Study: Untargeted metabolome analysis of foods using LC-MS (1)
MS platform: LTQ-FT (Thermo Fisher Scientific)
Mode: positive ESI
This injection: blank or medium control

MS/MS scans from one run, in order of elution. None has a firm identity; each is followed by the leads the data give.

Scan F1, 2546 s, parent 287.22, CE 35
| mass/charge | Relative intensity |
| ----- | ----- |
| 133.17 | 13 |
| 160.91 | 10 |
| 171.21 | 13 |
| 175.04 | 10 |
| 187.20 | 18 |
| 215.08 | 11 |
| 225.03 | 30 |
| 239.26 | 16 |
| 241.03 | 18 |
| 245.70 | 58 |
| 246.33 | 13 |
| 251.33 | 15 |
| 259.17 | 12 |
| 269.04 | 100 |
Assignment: Ion formula probably C16H31O4+. The call may need more than this one scan.

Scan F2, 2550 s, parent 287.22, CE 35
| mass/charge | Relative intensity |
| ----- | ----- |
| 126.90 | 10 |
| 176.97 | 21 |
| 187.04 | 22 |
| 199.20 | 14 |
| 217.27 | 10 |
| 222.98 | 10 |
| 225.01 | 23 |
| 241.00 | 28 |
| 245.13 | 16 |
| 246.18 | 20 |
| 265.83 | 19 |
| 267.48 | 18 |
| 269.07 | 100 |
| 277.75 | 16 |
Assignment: Ion formula probably C16H31O4+. The call may need more than this one scan.

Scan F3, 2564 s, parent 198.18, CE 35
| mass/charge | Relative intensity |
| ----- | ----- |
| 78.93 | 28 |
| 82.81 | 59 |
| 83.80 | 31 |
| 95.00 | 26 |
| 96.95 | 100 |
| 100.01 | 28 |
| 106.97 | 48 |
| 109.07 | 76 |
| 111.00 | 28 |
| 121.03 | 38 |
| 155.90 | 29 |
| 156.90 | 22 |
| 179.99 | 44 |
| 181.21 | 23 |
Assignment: Ion formula probably C12H24NO+. The call may need more than this one scan.

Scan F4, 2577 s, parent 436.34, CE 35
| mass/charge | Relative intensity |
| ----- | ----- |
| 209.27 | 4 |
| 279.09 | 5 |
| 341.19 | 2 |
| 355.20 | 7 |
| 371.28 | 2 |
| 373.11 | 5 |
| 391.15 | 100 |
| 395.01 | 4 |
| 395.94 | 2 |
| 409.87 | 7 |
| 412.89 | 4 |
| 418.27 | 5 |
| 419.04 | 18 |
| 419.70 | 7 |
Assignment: Ion formula probably C26H46NO4+. The call may need more than this one scan.

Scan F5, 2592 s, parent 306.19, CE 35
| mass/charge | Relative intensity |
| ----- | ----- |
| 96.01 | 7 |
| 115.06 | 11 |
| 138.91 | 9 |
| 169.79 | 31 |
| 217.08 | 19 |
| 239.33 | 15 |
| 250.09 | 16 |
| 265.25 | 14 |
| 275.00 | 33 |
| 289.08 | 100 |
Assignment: Ion formula probably C14H28NO6+. The call may need more than this one scan.

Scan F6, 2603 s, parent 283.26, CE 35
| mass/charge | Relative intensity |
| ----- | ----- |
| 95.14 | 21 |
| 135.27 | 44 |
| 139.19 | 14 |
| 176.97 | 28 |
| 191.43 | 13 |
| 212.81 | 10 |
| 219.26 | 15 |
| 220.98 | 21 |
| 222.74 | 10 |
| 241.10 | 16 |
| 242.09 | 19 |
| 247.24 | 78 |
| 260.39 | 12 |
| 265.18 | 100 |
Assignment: Ion formula probably C18H35O2+. The call may need more than this one scan.

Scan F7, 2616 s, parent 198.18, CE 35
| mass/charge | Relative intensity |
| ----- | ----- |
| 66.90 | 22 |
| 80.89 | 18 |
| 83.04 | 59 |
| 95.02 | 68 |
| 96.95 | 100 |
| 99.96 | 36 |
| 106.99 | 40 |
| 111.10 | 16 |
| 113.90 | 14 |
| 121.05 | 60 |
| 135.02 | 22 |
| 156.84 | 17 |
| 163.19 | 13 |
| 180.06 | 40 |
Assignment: Ion formula probably C12H24NO+. The call may need more than this one scan.

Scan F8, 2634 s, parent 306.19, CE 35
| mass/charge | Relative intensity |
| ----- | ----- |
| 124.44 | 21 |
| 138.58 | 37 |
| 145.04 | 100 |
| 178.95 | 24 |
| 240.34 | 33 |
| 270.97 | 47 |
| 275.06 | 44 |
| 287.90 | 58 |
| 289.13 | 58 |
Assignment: Ion formula probably C14H28NO6+. The call may need more than this one scan.

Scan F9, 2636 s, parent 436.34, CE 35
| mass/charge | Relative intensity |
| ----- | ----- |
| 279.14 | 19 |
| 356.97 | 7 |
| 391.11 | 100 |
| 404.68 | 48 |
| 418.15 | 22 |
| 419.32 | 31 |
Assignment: Ion formula probably C26H46NO4+. The call may need more than this one scan.

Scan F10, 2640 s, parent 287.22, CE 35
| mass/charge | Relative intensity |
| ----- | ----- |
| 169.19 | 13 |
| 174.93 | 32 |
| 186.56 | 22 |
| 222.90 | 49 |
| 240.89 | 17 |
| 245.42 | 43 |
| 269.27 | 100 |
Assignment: Ion formula probably C16H31O4+. The call may need more than this one scan.

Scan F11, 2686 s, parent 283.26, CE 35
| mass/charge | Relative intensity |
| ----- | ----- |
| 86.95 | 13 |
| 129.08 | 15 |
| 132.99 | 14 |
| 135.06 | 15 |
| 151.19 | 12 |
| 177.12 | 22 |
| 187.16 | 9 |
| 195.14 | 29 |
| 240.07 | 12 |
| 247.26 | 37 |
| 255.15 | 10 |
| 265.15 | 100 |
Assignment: Ion formula probably C18H35O2+. The call may need more than this one scan.

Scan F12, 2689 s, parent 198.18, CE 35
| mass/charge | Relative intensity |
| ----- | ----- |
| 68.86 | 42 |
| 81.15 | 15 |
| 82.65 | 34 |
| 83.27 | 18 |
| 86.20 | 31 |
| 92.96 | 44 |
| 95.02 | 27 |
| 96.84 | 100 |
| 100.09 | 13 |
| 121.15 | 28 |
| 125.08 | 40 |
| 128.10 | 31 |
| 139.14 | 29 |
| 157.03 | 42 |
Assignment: Ion formula probably C12H24NO+. The call may need more than this one scan.

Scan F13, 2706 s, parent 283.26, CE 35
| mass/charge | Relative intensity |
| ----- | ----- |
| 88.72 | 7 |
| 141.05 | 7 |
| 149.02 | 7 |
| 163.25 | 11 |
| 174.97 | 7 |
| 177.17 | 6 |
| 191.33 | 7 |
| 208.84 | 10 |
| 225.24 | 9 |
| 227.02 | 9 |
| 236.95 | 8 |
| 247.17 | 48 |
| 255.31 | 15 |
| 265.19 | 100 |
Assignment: Ion formula probably C18H35O2+. The call may need more than this one scan.

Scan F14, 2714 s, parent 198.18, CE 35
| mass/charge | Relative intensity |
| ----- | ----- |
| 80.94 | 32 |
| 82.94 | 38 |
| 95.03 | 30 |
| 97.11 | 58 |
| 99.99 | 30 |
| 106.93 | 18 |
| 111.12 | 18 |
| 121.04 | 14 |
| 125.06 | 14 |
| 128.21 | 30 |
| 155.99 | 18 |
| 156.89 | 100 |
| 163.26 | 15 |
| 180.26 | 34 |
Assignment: Ion formula probably C12H24NO+. The call may need more than this one scan.

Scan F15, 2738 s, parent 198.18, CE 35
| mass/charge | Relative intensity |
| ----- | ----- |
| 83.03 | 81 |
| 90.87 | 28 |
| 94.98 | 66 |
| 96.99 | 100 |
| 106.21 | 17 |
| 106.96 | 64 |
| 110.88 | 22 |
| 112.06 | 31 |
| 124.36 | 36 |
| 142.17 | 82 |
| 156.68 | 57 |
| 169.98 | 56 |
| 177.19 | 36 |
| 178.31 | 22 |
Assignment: Ion formula probably C12H24NO+. The call may need more than this one scan.

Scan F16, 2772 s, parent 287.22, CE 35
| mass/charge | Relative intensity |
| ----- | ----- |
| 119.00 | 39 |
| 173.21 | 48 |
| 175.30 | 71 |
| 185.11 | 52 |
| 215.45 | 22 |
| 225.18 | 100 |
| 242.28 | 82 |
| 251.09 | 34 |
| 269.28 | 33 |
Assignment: Ion formula probably C16H31O4+. The call may need more than this one scan.

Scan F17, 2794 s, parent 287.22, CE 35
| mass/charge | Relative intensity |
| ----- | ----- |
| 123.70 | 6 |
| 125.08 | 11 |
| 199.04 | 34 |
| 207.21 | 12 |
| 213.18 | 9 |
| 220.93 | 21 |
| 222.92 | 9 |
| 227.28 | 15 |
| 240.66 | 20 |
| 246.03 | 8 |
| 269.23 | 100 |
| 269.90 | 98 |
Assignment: Ion formula probably C16H31O4+. The call may need more than this one scan.

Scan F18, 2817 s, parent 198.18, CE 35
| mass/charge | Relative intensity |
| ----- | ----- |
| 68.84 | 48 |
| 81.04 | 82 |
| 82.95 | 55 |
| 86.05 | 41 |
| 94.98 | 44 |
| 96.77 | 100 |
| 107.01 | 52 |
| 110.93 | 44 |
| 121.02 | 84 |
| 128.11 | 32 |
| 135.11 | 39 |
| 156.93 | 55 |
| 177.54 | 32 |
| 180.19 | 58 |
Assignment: Ion formula probably C12H24NO+. The call may need more than this one scan.

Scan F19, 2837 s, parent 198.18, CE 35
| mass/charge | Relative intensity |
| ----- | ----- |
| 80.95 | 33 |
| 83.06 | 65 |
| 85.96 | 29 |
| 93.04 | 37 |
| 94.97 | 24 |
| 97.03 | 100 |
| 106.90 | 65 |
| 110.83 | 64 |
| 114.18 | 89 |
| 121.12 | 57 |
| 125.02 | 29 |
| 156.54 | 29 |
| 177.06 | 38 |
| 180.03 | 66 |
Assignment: Ion formula probably C12H24NO+. The call may need more than this one scan.

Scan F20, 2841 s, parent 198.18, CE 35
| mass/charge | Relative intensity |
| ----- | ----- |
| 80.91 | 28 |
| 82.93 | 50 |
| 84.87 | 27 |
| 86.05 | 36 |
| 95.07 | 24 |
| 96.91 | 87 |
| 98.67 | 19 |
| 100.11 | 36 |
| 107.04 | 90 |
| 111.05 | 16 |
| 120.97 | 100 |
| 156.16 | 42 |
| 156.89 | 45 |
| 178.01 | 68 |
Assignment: Ion formula probably C12H24NO+. The call may need more than this one scan.

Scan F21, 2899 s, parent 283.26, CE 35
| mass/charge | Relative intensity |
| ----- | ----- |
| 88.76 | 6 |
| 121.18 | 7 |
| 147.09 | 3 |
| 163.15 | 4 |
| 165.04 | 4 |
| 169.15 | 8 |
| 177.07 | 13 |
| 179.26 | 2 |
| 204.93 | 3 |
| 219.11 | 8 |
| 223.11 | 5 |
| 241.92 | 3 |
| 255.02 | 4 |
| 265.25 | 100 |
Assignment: Ion formula probably C18H35O2+. This scan alone may not settle the call.

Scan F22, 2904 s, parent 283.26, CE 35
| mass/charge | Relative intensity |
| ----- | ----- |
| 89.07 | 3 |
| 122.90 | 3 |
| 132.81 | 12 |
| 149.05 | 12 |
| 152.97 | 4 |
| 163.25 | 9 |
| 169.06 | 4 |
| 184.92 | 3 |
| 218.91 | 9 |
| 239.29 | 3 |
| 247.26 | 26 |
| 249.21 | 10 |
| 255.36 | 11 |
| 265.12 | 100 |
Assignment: Ion formula probably C18H35O2+. The call may need more than this one scan.

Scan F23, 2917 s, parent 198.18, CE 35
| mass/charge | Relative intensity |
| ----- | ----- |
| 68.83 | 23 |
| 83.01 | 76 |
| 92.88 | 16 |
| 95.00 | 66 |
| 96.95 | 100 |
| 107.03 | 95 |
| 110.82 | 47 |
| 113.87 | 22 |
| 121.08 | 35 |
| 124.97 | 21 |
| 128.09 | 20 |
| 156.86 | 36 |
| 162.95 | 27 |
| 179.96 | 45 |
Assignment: Ion formula probably C12H24NO+. The call may need more than this one scan.

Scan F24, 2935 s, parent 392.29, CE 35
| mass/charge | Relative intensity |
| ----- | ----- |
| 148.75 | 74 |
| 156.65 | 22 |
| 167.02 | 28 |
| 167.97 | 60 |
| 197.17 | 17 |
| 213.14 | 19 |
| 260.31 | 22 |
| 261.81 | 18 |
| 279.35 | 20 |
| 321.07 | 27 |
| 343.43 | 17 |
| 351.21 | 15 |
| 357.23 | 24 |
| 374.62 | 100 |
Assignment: Ion formula probably C22H38N3O3+. The call may need more than this one scan.

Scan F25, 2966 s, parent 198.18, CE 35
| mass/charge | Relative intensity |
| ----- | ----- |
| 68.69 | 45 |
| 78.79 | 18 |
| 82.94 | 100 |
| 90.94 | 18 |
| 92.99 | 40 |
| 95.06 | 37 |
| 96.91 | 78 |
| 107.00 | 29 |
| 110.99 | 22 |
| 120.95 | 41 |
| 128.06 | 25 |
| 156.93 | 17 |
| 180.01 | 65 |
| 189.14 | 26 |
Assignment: Ion formula probably C12H24NO+. The call may need more than this one scan.

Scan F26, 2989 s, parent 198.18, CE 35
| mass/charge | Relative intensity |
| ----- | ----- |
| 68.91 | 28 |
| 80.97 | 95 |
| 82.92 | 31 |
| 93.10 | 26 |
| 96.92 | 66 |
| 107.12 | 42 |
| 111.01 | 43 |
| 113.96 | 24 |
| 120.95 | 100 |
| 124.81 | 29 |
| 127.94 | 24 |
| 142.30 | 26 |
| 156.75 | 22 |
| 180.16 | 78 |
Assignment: Ion formula probably C12H24NO+. The call may need more than this one scan.

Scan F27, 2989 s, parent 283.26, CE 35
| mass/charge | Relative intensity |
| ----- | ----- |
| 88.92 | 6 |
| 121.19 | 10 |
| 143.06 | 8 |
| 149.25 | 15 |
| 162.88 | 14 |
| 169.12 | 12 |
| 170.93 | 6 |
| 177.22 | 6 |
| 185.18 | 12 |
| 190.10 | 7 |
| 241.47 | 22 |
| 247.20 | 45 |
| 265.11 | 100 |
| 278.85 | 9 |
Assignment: Ion formula probably C18H35O2+. The call may need more than this one scan.

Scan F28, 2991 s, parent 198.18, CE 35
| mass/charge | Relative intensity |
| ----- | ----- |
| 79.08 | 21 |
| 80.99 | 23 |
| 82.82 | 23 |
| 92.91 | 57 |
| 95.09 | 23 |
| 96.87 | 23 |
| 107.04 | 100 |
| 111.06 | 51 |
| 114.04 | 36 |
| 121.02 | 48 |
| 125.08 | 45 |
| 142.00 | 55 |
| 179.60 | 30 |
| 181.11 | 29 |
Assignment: Ion formula probably C12H24NO+. The call may need more than this one scan.

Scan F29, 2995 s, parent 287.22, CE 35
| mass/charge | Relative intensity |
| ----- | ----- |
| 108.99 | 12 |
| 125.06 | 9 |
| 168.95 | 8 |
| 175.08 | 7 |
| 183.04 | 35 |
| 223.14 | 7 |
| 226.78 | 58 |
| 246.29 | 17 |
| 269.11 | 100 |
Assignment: Ion formula probably C16H31O4+. The call may need more than this one scan.
